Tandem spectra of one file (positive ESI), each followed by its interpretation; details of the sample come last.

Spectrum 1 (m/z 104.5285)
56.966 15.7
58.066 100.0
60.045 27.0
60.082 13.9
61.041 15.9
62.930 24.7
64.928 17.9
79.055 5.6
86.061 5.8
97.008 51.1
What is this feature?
No confident match or formula. RT 1.4 min.

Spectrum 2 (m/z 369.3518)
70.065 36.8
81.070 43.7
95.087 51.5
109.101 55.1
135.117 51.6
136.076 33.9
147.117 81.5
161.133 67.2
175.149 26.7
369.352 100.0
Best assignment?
Small ions: 161.133 C12H17+, 147.117 C11H15+, 136.076 C8H10NO+, 135.117 C10H15+, 109.101 C8H13+, 95.087 C7H11+, 81.070 C6H9+, 70.065 C4H8N+. RT 1.4 min.

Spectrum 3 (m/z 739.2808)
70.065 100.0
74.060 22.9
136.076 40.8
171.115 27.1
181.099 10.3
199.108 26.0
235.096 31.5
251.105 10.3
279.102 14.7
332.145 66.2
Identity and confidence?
Small ions: 74.060 C3H8NO+, 70.065 C4H8N+. RT 1.4 min.

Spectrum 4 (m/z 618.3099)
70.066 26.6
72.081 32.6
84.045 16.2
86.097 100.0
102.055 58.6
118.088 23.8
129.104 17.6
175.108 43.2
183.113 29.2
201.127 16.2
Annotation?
C25H44N7O11+; most likely C25H43N7O11 as [M+H]+. No structure assigned. RT 1.5 min.
Peak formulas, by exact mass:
70.066 C4H8N+
72.081 C4H10N+
84.045 C4H6NO+
86.097 C5H12N+
102.055 C4H8NO2+
175.108 C7H15N2O3+
183.113 C9H15N2O2+
201.127 C14H17O+

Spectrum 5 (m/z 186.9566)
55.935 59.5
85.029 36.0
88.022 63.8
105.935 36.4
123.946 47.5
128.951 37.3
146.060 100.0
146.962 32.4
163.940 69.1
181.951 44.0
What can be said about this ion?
Probably not a sample metabolite as such: iron adduct ion, FeC4H5NO4+. RT 1.5 min.

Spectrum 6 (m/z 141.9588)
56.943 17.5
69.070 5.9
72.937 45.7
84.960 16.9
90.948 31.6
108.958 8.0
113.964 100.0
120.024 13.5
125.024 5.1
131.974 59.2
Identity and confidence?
Reads as inorganic or metal-containing ion. RT 1.6 min.

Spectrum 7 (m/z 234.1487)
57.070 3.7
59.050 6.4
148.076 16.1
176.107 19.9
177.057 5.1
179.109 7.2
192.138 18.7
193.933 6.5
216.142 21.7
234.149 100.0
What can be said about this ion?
Composition C14H20NO2+; not identified further. RT 1.6 min.
Peak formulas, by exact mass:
57.070 C4H9+
59.050 C3H7O+
148.076 C9H10NO+ (C5H10O lost)
176.107 C11H14NO+ (C3H6O lost)
192.138 C12H18NO+ (C2H2O lost)
234.149 C14H20NO2+ (precursor)

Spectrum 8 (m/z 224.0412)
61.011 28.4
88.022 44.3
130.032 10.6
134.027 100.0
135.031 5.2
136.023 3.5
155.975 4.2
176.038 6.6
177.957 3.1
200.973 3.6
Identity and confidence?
C7H14NO3S2+; most likely C7H13NO3S2 as [M+H]+. No structure assigned. Class: Carboxylic acids and derivatives. RT 1.7 min.
Ranked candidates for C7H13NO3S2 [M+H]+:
2-acetamido-3-(methylsulfanylmethylsulfanyl)propanoic acid, CSCSCC(NC(C)=O)C(=O)O (0.45)
something else (0.55)
Peak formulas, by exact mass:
61.011 C2H5S+
88.022 C3H6NS+
130.032 C5H8NOS+ (C2H6O2S lost)
134.027 C4H8NO2S+ (C3H6OS lost)
176.038 C6H10NO3S+ (CH4S lost)

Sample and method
Sample origin: Mus musculus
Acquired on: Q-Exactive
Preparation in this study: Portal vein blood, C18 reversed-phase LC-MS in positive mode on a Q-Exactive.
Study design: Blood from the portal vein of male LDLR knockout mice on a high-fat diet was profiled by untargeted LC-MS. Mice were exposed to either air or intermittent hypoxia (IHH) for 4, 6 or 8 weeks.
Sample: latitude and longitude as deposited: 32.84 N, 117.26 W; method: C18 reversed-phase, positive mode, Q-Exactive; medium: high-fat diet; treatment: air (control); material: portal vein blood; genotype: LDLR knockout; time: 4 weeks
Study: Mouse Blood Metabolites
Repository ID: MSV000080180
